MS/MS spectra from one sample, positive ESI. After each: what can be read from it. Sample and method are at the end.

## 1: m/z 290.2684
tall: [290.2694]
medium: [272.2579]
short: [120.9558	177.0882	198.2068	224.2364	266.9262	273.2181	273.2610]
Ion formula probably C16H36NO3+. Retention 226 s.

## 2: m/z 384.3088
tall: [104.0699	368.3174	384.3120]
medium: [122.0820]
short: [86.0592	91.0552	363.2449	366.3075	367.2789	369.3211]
Ion formula probably C22H42NO4+. A better scan would help confirm this. (p = 0.68). Retention 274 s.
Peak formulas, by exact mass: m/z 384.3120 precursor; m/z 122.0820 C4H12NO3+; m/z 104.0699 C4H10NO2+; m/z 91.0552 C7H7+; m/z 86.0592 C4H8NO+

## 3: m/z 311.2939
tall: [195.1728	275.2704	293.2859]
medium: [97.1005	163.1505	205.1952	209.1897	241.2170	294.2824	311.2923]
Composition C20H39O2+; not identified further. Much of the strong signal is not assigned to this ion. Retention 366 s.

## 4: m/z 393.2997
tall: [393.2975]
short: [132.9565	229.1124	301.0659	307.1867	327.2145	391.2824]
Ion formula probably C24H41O4+. Retention 387 s.

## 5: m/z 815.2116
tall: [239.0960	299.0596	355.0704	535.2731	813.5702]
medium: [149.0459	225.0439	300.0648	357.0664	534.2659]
Reads as siloxane background ion. A better scan would help confirm this. (p = 0.93). Retention 547 s.

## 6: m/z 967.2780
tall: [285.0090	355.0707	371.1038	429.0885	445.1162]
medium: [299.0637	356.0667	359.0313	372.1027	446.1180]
Reads as siloxane background ion. (p = 0.95). Retention 574 s.
